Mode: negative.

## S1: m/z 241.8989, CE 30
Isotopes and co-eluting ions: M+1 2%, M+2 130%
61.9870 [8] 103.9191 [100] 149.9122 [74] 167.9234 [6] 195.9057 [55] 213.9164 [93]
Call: Reads as inorganic or metal-containing ion. (p = 0.80). RT 13.6 min.

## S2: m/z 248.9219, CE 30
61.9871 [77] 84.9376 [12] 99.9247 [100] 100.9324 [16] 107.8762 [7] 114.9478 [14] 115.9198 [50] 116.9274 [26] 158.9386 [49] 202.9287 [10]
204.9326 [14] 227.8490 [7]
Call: Reads as inorganic or metal-containing ion. (p = 0.80). RT 13.6 min.

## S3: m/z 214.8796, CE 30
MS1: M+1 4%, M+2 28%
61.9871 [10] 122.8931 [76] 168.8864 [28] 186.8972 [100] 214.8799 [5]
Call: Reads as inorganic or metal-containing ion. (p = 0.80). RT 13.6 min.

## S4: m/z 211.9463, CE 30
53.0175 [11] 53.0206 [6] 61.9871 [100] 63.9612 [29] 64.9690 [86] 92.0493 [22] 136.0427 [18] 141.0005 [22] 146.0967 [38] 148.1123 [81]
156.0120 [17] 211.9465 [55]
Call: No annotation. The spectrum may be mixed. RT 13.6 min.

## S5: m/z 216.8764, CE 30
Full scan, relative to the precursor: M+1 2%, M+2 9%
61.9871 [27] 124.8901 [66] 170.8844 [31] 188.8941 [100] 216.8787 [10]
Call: Reads as inorganic or metal-containing ion. (p = 0.80). RT 13.6 min.

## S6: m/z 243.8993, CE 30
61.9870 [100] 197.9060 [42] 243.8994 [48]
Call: Reads as inorganic or metal-containing ion. This scan alone may not settle the call. (p = 0.78). RT 13.6 min.

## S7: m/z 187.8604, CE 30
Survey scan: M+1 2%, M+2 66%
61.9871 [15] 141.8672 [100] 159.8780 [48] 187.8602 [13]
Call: Reads as inorganic or metal-containing ion. (p = 0.80). RT 13.7 min.

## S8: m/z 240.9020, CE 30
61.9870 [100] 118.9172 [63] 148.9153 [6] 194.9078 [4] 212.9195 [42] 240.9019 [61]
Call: Reads as inorganic or metal-containing ion. (p = 0.80). RT 13.7 min.

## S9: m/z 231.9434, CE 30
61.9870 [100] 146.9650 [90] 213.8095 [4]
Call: Reads as inorganic or metal-containing ion. (p = 0.80). RT 13.7 min.

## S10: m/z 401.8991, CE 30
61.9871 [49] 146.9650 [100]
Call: Likely salt cluster ion: N5O15Na4-. (p = 0.97). RT 13.7 min.

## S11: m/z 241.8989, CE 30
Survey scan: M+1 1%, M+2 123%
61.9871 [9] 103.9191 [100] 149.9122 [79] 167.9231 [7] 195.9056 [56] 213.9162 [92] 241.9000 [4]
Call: Reads as inorganic or metal-containing ion. (p = 0.80). RT 13.7 min.

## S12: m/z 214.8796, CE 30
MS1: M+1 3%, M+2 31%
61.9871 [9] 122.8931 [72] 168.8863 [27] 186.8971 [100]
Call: Reads as inorganic or metal-containing ion. (p = 0.80). RT 13.7 min.

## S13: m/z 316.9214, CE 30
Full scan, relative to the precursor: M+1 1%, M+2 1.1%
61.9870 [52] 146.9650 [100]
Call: Likely salt cluster ion: N4O12Na3-. This scan alone may not settle the call. (p = 0.91). RT 13.7 min.

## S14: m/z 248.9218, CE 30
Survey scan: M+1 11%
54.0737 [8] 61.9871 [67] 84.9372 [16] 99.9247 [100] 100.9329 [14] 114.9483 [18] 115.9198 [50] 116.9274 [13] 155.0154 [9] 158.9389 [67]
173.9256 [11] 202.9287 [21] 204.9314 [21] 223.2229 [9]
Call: Reads as inorganic or metal-containing ion. (p = 0.80). RT 13.7 min.

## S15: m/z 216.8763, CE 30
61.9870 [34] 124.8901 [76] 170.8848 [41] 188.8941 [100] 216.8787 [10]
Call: Reads as inorganic or metal-containing ion. (p = 0.80). RT 13.7 min.

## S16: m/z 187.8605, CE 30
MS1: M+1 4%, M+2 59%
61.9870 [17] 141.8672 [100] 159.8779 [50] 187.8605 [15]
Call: Reads as inorganic or metal-containing ion. (p = 0.80). RT 13.7 min.

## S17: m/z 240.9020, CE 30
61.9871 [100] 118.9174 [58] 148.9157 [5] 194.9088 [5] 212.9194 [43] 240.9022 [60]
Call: Reads as inorganic or metal-containing ion. (p = 0.80). RT 13.7 min.

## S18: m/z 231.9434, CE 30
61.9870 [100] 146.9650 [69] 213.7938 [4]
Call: Likely salt cluster ion: N3O9Na2-. (p = 0.97). RT 13.7 min.

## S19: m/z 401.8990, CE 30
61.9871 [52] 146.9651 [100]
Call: Likely salt cluster ion: N5O15Na4-. (p = 0.97). RT 13.7 min.

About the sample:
Organism or sample type: Arabidopsis thaliana
Instrument: Thermo Q Exactive HF hybrid Orbitrap
Run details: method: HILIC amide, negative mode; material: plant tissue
Dataset: Arabidopsis Nit1 knockout metabolomics
Repository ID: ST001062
